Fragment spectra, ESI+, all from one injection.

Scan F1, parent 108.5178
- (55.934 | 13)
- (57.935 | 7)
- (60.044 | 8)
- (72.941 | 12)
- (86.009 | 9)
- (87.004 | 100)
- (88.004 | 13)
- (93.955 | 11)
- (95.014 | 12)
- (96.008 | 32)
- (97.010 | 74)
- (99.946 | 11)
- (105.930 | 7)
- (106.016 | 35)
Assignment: No confident formula. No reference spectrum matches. Eluted at 9.3 min.

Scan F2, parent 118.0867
- (58.065 | 100) = C3H8N+ (C2H4O2 lost)
- (59.067 | 18)
- (59.073 | 9)
- (60.045 | 47) = C2H6NO+ (C3H6O lost)
- (60.077 | 17)
- (61.948 | 11)
- (84.087 | 29)
- (87.942 | 7)
- (89.964 | 14)
- (109.978 | 13)
- (110.961 | 10)
- (112.954 | 13)
- (113.962 | 8)
- (118.085 | 32) = C5H12NO2+ (precursor)
Assignment: Ion formula probably C5H12NO2+. (p = 0.87). Eluted at 9.3 min.

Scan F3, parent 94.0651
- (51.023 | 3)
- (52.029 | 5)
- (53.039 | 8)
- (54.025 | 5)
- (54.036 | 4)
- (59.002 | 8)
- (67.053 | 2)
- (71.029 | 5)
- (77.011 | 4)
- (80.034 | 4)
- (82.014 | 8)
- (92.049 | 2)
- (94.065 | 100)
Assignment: Ion formula probably C6H8N+. Eluted at 9.4 min.

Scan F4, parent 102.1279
- (46.066 | 11) = C2H8N+ (C4H8 lost)
- (56.012 | 3)
- (56.965 | 10)
- (58.065 | 46) = C3H8N+ (C3H8 lost)
- (58.997 | 3)
- (59.059 | 6)
- (72.045 | 4)
- (74.096 | 16) = C4H12N+ (C2H4 lost)
- (79.019 | 5)
- (88.023 | 13)
- (89.038 | 6)
- (98.010 | 3)
- (100.025 | 4)
- (102.127 | 100) = C6H16N+ (precursor)
Assignment: Tentatively Triethylamine, CCN(CC)CC (C6H15N, [M+H]+). (p = 0.64). Eluted at 9.4 min.
Possible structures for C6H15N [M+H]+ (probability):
Triethylamine, CCN(CC)CC, p=0.64
other, p=0.36

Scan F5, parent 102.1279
- (46.060 | 3)
- (46.066 | 9) = C2H8N+ (C4H8 lost)
- (56.964 | 6)
- (58.065 | 41) = C3H8N+ (C3H8 lost)
- (59.059 | 14)
- (60.045 | 3)
- (74.097 | 25) = C4H12N+ (C2H4 lost)
- (88.022 | 5)
- (92.954 | 8)
- (97.006 | 4)
- (98.010 | 5)
- (100.021 | 4)
- (100.074 | 8)
- (102.128 | 100) = C6H16N+ (precursor)
Assignment: Tentatively Triethylamine, CCN(CC)CC (C6H15N, [M+H]+). Likely class: Organonitrogen compounds. This scan alone may not settle the call. (p = 0.61). Eluted at 9.5 min.
Possible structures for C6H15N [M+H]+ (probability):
Triethylamine, CCN(CC)CC, p=0.61
other, p=0.39

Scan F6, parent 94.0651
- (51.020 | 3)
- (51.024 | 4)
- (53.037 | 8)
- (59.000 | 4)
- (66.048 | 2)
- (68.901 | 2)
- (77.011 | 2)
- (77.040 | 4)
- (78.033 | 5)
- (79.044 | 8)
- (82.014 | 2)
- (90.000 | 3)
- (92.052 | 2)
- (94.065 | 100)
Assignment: Ion formula C6H8N+; adduct and structure open. This scan alone may not settle the call. Eluted at 9.6 min.

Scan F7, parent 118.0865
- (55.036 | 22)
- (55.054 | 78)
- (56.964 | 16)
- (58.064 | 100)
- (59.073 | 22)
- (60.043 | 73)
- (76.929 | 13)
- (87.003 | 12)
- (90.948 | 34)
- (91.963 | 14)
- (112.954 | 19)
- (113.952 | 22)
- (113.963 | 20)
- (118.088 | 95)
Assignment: Fragments with one fitting formula: 60.043 C2H6NO+, 58.064 C3H8N+, 55.054 C4H7+. Candidate ion formulas, none certain: C5H12NO2+ 0.21. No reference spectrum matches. Eluted at 9.6 min.

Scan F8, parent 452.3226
- (89.060 | 69) = C4H9O2+
- (101.096 | 17) = C6H13O+
- (107.071 | 24) = C4H11O3+
- (145.122 | 80) = C8H17O2+
- (155.070 | 100) = C8H11O3+
- (157.086 | 24) = C8H13O3+
- (163.134 | 77) = C8H19O3+
- (173.079 | 19)
- (217.108 | 35) = C10H17O5+
- (255.162 | 22)
- (273.171 | 32)
- (273.185 | 19)
- (317.195 | 45)
- (317.208 | 19)
Assignment: Likely Bis[2-(2-butoxyethoxy)ethyl] hexandioate, CCCCOCCOCCOC(=O)CCCCC(=O)OCCOCCOCCCC or a close isomer (C22H42O8, [M+NH4]+). (p = 0.88). Eluted at 9.6 min.
Possible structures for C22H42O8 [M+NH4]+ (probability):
Bis[2-(2-butoxyethoxy)ethyl] hexandioate, CCCCOCCOCCOC(=O)CCCCC(=O)OCCOCCOCCCC, p=0.23
bis[2-(2-butoxyethoxy)ethyl] 2-propylpropanedioate, CCCCOCCOCCOC(=O)C(CCC)C(=O)OCCOCCOCCCC, p=0.04
bis[2-(2-butoxyethoxy)ethyl] 3-methylpentanedioate, CCCCOCCOCCOC(=O)CC(C)CC(=O)OCCOCCOCCCC, p=0.04
other, p=0.69

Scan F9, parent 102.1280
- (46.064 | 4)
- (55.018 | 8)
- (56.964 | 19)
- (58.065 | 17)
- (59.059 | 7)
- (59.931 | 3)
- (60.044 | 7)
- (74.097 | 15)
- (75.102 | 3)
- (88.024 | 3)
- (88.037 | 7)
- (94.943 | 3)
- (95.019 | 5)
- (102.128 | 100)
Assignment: Ion formula C6H16N+; adduct and structure open. This scan alone may not settle the call. Eluted at 9.6 min.

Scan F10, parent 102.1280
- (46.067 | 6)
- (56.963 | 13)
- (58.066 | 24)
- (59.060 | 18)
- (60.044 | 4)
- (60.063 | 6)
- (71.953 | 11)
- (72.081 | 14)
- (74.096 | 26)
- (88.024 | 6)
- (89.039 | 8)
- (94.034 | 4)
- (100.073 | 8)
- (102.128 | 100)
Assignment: Ion formula probably C6H16N+. Eluted at 9.7 min.

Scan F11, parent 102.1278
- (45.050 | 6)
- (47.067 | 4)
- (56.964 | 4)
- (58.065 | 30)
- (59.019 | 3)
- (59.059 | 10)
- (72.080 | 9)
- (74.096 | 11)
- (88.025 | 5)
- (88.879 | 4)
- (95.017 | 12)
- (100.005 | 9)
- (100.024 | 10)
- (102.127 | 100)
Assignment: Likely formula C6H15N ([M+H]+, ion C6H16N+). Eluted at 9.7 min.

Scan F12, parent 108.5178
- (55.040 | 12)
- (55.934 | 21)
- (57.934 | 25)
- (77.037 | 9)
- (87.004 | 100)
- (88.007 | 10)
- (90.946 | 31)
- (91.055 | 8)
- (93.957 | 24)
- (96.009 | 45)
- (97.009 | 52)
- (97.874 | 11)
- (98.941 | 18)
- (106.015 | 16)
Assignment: No confident formula. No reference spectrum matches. Eluted at 9.7 min.

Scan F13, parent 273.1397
- (88.981 | 12)
- (106.066 | 15) = C7H8N+ (C12H9N lost)
- (119.091 | 6)
- (154.065 | 12) = C11H8N+ (C8H9N lost)
- (163.023 | 10)
- (166.067 | 7)
- (167.072 | 37) = C12H9N+•
- (167.080 | 29)
- (168.078 | 14)
- (180.082 | 100) = C13H10N+ (C6H7N lost)
- (181.075 | 10) = C12H9N2+ (C7H8 lost)
- (181.086 | 40)
- (227.096 | 12)
- (273.139 | 30) = C19H17N2+ (precursor)
Assignment: Ion formula probably C19H17N2+. This scan alone may not settle the call. (p = 0.81). Eluted at 9.8 min.

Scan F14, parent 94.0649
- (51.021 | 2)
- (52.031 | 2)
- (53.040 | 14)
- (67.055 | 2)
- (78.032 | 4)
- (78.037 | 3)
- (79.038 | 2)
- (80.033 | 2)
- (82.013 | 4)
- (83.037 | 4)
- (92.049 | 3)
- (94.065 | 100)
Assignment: Ion formula C6H8N+; adduct and structure open. This scan alone may not settle the call. Eluted at 9.8 min.

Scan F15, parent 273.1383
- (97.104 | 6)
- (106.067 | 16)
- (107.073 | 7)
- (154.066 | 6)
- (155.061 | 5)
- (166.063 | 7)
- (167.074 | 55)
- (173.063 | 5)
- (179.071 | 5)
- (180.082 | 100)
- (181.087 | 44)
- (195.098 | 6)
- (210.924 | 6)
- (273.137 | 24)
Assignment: Ion formula probably C19H17N2+. This scan alone may not settle the call. Eluted at 9.8 min.

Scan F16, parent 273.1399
- (123.116 | 7)
- (144.034 | 7)
- (167.072 | 29)
- (168.078 | 7)
- (169.082 | 6)
- (169.090 | 7)
- (180.081 | 100) = C13H10N+ (C6H7N lost)
- (181.088 | 22) = C13H11N+•
- (195.093 | 8)
- (211.869 | 7)
- (247.120 | 7)
- (248.134 | 6)
- (271.246 | 7)
- (273.142 | 31)
Assignment: Ion formula probably C19H17N2+. This scan alone may not settle the call. (p = 0.82). Eluted at 9.8 min.

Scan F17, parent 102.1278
- (46.064 | 8) = C2H8N+ (C4H8 lost)
- (56.963 | 5)
- (58.065 | 41) = C3H8N+ (C3H8 lost)
- (59.060 | 35)
- (59.929 | 5)
- (72.076 | 4)
- (74.096 | 25) = C4H12N+ (C2H4 lost)
- (79.018 | 9)
- (88.023 | 6)
- (90.019 | 4)
- (95.018 | 5)
- (96.020 | 6)
- (97.020 | 3)
- (102.128 | 100) = C6H16N+ (precursor)
Assignment: Likely formula C6H15N ([M+H]+, ion C6H16N+). This scan alone may not settle the call. (p = 0.91). Eluted at 9.8 min.
Possible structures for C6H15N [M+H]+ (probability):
Triethylamine, CCN(CC)CC, p=0.46
other, p=0.54

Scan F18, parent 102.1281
- (46.062 | 8)
- (46.067 | 5)
- (56.964 | 5)
- (58.064 | 26) = C3H8N+ (C3H8 lost)
- (59.052 | 2)
- (59.061 | 4)
- (72.079 | 9)
- (74.096 | 21) = C4H12N+ (C2H4 lost)
- (80.034 | 3)
- (85.029 | 5)
- (88.023 | 5)
- (95.012 | 2)
- (95.019 | 2)
- (102.128 | 100) = C6H16N+ (precursor)
Assignment: Tentatively Triethylamine, CCN(CC)CC (C6H15N, [M+H]+). This scan alone may not settle the call. (p = 0.63). Eluted at 9.9 min.
Possible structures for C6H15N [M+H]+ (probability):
Triethylamine, CCN(CC)CC, p=0.63
other, p=0.37

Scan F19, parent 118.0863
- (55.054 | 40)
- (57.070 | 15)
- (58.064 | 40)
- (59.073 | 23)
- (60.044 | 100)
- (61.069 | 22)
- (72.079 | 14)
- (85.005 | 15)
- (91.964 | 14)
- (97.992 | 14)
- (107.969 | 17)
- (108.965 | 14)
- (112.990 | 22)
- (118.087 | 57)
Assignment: Ion formula C5H12NO2+; adduct and structure open. Eluted at 9.9 min.

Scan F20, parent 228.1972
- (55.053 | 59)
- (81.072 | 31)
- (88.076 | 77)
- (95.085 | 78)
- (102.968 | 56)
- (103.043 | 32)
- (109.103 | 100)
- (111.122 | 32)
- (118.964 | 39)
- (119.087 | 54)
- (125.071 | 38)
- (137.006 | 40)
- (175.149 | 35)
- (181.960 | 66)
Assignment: Fragments with one fitting formula: 95.085 C7H11+, 88.076 C4H10NO+. No confident formula. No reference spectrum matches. Eluted at 9.9 min.

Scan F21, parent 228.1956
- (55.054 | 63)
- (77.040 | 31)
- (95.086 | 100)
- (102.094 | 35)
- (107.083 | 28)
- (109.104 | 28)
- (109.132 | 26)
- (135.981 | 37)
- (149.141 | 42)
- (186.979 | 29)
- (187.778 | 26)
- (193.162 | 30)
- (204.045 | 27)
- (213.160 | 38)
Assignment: Ion formula C13H26NO2+; adduct and structure open. Eluted at 10.0 min.

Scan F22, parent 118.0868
- (54.954 | 9)
- (55.054 | 20) = C4H7+ (CH5NO2 lost)
- (56.048 | 8)
- (57.058 | 9)
- (58.065 | 81) = C3H8N+ (C2H4O2 lost)
- (59.072 | 24)
- (60.046 | 35)
- (89.957 | 27)
- (91.967 | 9)
- (92.946 | 9)
- (94.944 | 14)
- (108.997 | 10)
- (116.026 | 21)
- (118.085 | 100) = C5H12NO2+ (precursor)
Assignment: Ion formula C5H12NO2+; adduct and structure open. This scan alone may not settle the call. (p = 0.97). Eluted at 10.0 min.

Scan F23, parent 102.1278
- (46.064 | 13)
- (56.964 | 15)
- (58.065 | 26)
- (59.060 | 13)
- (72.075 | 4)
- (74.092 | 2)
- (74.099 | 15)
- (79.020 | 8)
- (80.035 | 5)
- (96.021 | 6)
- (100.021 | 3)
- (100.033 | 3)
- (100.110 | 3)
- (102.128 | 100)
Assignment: Ion formula C6H16N+; adduct and structure open. This scan alone may not settle the call. Eluted at 10.0 min.

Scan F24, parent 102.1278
- (46.064 | 3)
- (58.065 | 50) = C3H8N+ (C3H8 lost)
- (59.060 | 21)
- (60.962 | 6)
- (72.081 | 4) = C4H10N+ (C2H6 lost)
- (74.096 | 22) = C4H12N+ (C2H4 lost)
- (75.093 | 3)
- (95.018 | 5)
- (98.010 | 10)
- (100.021 | 3)
- (102.128 | 100) = C6H16N+ (precursor)
Assignment: Likely formula C6H15N ([M+H]+, ion C6H16N+). This scan alone may not settle the call. (p = 0.91). Eluted at 10.1 min.
Possible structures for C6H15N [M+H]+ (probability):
Triethylamine, CCN(CC)CC, p=0.46
other, p=0.54

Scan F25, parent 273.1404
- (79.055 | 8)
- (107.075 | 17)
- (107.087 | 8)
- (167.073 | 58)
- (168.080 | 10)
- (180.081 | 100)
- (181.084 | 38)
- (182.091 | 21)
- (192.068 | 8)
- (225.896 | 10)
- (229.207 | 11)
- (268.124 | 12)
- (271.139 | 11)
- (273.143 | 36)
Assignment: Fragments with one fitting formula: 79.055 C6H7+. No confident formula. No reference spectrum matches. Eluted at 10.1 min.

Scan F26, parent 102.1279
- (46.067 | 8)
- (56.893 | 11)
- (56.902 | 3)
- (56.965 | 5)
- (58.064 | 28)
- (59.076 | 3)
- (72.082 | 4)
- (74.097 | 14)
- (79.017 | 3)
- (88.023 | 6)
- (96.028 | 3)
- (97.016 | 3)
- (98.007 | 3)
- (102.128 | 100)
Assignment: Ion formula C6H16N+; adduct and structure open. This scan alone may not settle the call. Eluted at 10.1 min.

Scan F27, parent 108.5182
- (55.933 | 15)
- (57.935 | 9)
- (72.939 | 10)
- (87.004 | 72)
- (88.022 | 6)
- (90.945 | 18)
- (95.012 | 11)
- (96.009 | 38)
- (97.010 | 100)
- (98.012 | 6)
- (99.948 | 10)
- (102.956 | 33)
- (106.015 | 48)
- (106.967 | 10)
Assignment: No confident formula. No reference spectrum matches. Eluted at 10.1 min.

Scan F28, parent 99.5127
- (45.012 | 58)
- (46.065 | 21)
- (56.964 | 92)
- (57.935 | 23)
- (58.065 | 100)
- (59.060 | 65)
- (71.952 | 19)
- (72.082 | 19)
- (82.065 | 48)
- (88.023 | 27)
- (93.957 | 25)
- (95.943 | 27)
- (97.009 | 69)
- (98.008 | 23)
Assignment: No confident formula. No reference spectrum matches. Eluted at 10.1 min.

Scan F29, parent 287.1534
- (91.060 | 5)
- (107.085 | 5) = C8H11+ (C12H8N2 lost)
- (135.119 | 5)
- (143.084 | 5)
- (148.089 | 5)
- (168.079 | 7)
- (180.081 | 100) = C13H10N+ (C7H9N lost)
- (181.085 | 36)
- (181.092 | 38)
- (182.091 | 12)
- (195.090 | 6)
- (196.078 | 5)
- (258.104 | 6)
- (259.235 | 6)
Assignment: Likely formula C20H18N2 ([M+H]+, ion C20H19N2+). (p = 0.74). Eluted at 10.1 min.

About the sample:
Sample origin: Dictyotales
MS platform: UHPLC-ESI-MS qTof
Preparation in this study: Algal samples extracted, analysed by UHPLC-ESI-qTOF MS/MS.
Project: Dictyotales metabolomes and phylogeny project
